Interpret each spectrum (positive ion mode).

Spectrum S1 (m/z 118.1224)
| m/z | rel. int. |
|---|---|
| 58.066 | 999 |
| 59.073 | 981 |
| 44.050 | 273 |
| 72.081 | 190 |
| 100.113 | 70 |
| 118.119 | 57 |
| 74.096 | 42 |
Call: Likely N,N-Diethylethanolamine, CCN(CC)CCO (C6H15NO, [M+H]+). Estimated probability 0.80.
Assigned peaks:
- 44.050 = C2H6N+
- 58.066 = C3H8N+
- 72.081 = C4H10N+
- 74.096 = C4H12N+
- 100.113 = C6H14N+
Possible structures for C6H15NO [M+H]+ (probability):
- N,N-Diethylethanolamine, CCN(CC)CCO 80%
- other 20%

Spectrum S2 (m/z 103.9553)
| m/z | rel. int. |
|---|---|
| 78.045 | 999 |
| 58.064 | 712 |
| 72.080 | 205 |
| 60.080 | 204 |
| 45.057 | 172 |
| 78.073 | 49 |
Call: Not annotated.

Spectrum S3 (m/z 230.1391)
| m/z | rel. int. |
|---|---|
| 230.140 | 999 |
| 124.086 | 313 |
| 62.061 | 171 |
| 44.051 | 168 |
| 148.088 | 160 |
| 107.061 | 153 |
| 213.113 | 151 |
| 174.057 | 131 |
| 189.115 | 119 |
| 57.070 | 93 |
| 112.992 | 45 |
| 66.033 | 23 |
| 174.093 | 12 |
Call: Best ion formula, uncertain: C12H16N5+. The call may need more than this one scan.

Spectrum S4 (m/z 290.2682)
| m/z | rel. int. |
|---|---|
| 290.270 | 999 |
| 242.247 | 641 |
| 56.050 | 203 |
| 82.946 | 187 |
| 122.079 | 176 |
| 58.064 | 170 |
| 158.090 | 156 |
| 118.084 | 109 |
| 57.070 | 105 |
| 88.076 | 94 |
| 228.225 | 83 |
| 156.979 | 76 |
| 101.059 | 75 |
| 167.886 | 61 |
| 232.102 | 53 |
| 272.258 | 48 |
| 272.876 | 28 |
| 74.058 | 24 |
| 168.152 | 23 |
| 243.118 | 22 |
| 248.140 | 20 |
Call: C16H36NO3+; most likely C16H35NO3 as [M+H]+. No structure assigned. Estimated probability 0.86.
Assigned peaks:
- 56.050 = C3H6N+
- 57.070 = C4H9+
- 58.064 = C3H8N+
- 88.076 = C4H10NO+
- 101.059 = C5H9O2+
- 242.247 = C15H32NO+
- 272.258 = C16H34NO2+
- 290.270 = C16H36NO3+ precursor
Possible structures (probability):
- 16-hydroxypalmitic acid, O=C(O)CCCCCCCCCCCCCCCO as [M+NH4]+ 4%
- hydroxyhexadecanoate, CCCCCCCCCCCCCCC(O)C(=O)O as [M+NH4]+ 3%
- N,N-bis(2-hydroxyethyl)dodecan-1-amine oxide, CCCCCCCCCCCC[N+]([O-])(CCO)CCO as [M+H]+ 3%
- other 90%

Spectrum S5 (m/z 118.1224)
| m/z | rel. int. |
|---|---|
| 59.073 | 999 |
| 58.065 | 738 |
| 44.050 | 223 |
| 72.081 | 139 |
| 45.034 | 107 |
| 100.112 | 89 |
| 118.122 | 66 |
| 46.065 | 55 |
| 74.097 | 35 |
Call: Likely N,N-Diethylethanolamine, CCN(CC)CCO (C6H15NO, [M+H]+). Likely class: Organonitrogen compounds. Estimated probability 0.80.
Assigned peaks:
- 44.050 = C2H6N+
- 45.034 = C2H5O+
- 46.065 = C2H8N+
- 58.065 = C3H8N+
- 72.081 = C4H10N+
- 100.112 = C6H14N+
- 118.122 = C6H16NO+ precursor
Possible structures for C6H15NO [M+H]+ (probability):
- N,N-Diethylethanolamine, CCN(CC)CCO 80%
- other 20%

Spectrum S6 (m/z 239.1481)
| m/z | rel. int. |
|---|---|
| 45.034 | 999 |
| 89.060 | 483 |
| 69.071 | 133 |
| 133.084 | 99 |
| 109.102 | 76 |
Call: Tentatively pentaethylene glycol, OCCOCCOCCOCCOCCO (C10H22O6, [M+H]+). Likely class: Organooxygen compounds. Estimated probability 0.65.
Assigned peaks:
- 45.034 = C2H5O+
- 89.060 = C4H9O2+
- 109.102 = C8H13+
Possible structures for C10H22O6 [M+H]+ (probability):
- pentaethylene glycol, OCCOCCOCCOCCOCCO 65%
- other 35%

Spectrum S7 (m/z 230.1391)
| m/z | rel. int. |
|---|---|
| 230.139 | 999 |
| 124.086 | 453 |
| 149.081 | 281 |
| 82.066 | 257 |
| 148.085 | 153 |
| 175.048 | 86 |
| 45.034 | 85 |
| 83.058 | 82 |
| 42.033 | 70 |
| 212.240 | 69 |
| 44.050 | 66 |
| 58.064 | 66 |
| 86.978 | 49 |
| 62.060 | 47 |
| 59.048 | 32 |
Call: Best ion formula, uncertain: C12H16N5+. The call may need more than this one scan.

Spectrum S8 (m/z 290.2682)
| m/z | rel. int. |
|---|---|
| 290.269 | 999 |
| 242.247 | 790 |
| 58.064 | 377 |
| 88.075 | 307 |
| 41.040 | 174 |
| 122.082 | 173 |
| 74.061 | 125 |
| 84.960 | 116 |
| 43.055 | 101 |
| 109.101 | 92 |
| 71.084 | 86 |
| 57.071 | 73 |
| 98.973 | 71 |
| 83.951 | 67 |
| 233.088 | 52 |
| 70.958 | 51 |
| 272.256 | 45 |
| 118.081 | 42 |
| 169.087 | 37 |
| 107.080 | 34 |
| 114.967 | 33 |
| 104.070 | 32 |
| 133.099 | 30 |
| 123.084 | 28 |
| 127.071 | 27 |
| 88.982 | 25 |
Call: C16H36NO3+; most likely C16H35NO3 as [M+H]+. No structure assigned. Estimated probability 0.76.
Assigned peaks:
- 43.055 = C3H7+
- 58.064 = C3H8N+
- 74.061 = C3H8NO+
- 88.075 = C4H10NO+
- 104.070 = C4H10NO2+
- 109.101 = C8H13+
- 122.082 = C4H12NO3+
- 242.247 = C15H32NO+
- 272.256 = C16H34NO2+
- 290.269 = C16H36NO3+ precursor
Possible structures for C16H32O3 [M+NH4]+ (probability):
- hydroxyhexadecanoate, CCCCCCCCCCCCCCC(O)C(=O)O 6%
- 16-hydroxypalmitic acid, O=C(O)CCCCCCCCCCCCCCCO 4%
- other 90%

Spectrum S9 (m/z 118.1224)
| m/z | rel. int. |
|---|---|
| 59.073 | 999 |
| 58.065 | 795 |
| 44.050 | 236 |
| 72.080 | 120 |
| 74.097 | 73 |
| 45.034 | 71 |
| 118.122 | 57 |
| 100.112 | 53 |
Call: Likely N,N-Diethylethanolamine, CCN(CC)CCO (C6H15NO, [M+H]+). Estimated probability 0.80.
Assigned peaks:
- 44.050 = C2H6N+
- 45.034 = C2H5O+
- 58.065 = C3H8N+
- 72.080 = C4H10N+
- 74.097 = C4H12N+
- 100.112 = C6H14N+
- 118.122 = C6H16NO+ precursor
Possible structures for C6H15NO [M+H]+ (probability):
- N,N-Diethylethanolamine, CCN(CC)CCO 80%
- other 20%

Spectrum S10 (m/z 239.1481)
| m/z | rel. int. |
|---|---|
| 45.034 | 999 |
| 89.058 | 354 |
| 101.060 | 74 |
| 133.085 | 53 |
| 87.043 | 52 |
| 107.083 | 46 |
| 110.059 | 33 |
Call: Tentatively pentaethylene glycol, OCCOCCOCCOCCOCCO (C10H22O6, [M+H]+). Estimated probability 0.65.
Assigned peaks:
- 45.034 = C2H5O+
- 87.043 = C4H7O2+
- 89.058 = C4H9O2+
- 101.060 = C5H9O2+
- 133.085 = C6H13O3+
Possible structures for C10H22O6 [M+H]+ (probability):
- pentaethylene glycol, OCCOCCOCCOCCOCCO 65%
- other 35%

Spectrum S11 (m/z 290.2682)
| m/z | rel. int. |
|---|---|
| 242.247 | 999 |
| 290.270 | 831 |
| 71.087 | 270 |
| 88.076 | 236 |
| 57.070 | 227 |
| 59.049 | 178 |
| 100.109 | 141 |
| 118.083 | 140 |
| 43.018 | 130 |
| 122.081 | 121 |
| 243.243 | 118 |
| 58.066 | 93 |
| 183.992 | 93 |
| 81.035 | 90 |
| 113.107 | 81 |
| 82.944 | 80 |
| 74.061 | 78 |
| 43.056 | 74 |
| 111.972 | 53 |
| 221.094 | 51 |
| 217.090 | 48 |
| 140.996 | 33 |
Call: C16H36NO3+; most likely C16H35NO3 as [M+H]+. No structure assigned. Estimated probability 0.82.
Assigned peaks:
- 43.018 = C2H3O+
- 57.070 = C4H9+
- 58.066 = C3H8N+
- 59.049 = C3H7O+
- 71.087 = C5H11+
- 74.061 = C3H8NO+
- 88.076 = C4H10NO+
- 122.081 = C4H12NO3+
- 242.247 = C15H32NO+
- 290.270 = C16H36NO3+ precursor
Possible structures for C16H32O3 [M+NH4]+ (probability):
- hydroxyhexadecanoate, CCCCCCCCCCCCCCC(O)C(=O)O 16%
- 2-methoxyethyl tridecanoate, CCCCCCCCCCCCC(=O)OCCOC 4%
- other 80%

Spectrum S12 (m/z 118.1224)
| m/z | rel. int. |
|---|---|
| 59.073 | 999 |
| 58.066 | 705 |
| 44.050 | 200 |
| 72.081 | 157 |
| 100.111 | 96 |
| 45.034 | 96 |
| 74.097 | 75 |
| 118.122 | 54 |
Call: Likely N,N-Diethylethanolamine, CCN(CC)CCO (C6H15NO, [M+H]+). Likely class: Organonitrogen compounds. Estimated probability 0.80.
Assigned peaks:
- 44.050 = C2H6N+
- 45.034 = C2H5O+
- 58.066 = C3H8N+
- 72.081 = C4H10N+
- 74.097 = C4H12N+
- 100.111 = C6H14N+
- 118.122 = C6H16NO+ precursor
Possible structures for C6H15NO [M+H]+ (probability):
- N,N-Diethylethanolamine, CCN(CC)CCO 80%
- other 20%

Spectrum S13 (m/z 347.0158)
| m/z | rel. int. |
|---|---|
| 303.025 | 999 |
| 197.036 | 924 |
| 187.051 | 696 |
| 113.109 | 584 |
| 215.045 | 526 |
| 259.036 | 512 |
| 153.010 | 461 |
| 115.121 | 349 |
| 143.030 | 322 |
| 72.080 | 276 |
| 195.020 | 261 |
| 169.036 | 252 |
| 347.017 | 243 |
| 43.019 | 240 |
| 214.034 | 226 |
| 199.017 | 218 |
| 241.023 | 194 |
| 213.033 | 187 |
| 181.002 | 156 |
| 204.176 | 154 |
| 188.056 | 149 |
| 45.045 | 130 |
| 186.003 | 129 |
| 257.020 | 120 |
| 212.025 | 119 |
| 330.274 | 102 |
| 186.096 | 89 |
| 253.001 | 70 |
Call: Losses from the precursor: CO2 to 303.025. Small ions: 72.080 C4H10N+.

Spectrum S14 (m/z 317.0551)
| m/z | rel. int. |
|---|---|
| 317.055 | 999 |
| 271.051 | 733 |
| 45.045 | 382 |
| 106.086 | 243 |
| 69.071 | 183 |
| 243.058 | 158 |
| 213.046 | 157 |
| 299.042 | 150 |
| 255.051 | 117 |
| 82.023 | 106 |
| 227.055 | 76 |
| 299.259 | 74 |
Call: Losses from the precursor: CH2O2 to 271.051. Small ions: 106.086 C4H12NO2+. Tentative formulas, best first: C10H13N4O6S+ 0.19.

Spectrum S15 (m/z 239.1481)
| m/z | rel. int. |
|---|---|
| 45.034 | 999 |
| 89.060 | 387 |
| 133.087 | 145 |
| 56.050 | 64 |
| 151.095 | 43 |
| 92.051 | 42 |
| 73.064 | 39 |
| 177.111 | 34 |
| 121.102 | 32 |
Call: Tentatively pentaethylene glycol, OCCOCCOCCOCCOCCO (C10H22O6, [M+H]+). Estimated probability 0.65.
Assigned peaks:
- 45.034 = C2H5O+
- 89.060 = C4H9O2+
- 133.087 = C6H13O3+
- 151.095 = C6H15O4+
Possible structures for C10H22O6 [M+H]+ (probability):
- pentaethylene glycol, OCCOCCOCCOCCOCCO 65%
- other 35%

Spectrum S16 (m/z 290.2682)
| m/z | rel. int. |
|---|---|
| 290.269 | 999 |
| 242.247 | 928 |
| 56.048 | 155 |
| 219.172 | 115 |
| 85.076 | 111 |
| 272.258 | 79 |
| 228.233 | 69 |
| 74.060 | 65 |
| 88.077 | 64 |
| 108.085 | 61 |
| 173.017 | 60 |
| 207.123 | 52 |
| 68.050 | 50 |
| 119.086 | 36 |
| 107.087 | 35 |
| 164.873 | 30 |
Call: Tentative formulas, best first: C16H36NO3+ 0.53. Top candidate: [M+H]+ of C16H35NO3. If C16H36NO3+: assigned ions: 272.258 C16H34NO2+, 242.247 C15H32NO+, 74.060 C3H8NO+, 68.050 C4H6N+.

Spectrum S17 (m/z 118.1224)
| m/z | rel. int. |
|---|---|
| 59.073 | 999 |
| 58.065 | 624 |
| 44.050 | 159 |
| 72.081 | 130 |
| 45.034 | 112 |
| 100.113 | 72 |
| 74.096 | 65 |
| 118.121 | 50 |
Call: Likely N,N-Diethylethanolamine, CCN(CC)CCO (C6H15NO, [M+H]+). Estimated probability 0.80.
Assigned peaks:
- 44.050 = C2H6N+
- 45.034 = C2H5O+
- 58.065 = C3H8N+
- 72.081 = C4H10N+
- 74.096 = C4H12N+
Possible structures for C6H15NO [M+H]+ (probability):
- N,N-Diethylethanolamine, CCN(CC)CCO 80%
- other 20%

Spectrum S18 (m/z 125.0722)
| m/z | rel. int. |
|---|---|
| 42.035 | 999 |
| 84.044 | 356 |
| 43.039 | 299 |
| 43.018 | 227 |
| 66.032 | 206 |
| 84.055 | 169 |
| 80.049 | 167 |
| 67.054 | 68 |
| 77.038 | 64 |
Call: Small ions: 84.044 C4H6NO+, 80.049 C5H6N+, 77.038 C6H5+, 67.054 C5H7+, 43.018 C2H3O+, 42.035 C2H4N+.

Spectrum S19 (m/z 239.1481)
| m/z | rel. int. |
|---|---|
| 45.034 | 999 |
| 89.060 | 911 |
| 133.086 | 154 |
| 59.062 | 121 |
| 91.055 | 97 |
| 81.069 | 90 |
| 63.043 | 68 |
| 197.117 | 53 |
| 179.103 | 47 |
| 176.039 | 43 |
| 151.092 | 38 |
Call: Tentatively pentaethylene glycol, OCCOCCOCCOCCOCCO (C10H22O6, [M+H]+). Estimated probability 0.64.
Assigned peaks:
- 45.034 = C2H5O+
- 63.043 = C2H7O2+
- 81.069 = C6H9+
- 89.060 = C4H9O2+
- 91.055 = C7H7+
- 133.086 = C6H13O3+
Possible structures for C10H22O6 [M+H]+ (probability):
- pentaethylene glycol, OCCOCCOCCOCCOCCO 64%
- other 36%

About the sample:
Species: Homo sapiens
Mass spectrometer: 6545 Q-TOF LC/MS
Data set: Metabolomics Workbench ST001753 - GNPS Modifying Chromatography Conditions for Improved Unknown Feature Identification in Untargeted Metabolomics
Tags: GNPS
Accession: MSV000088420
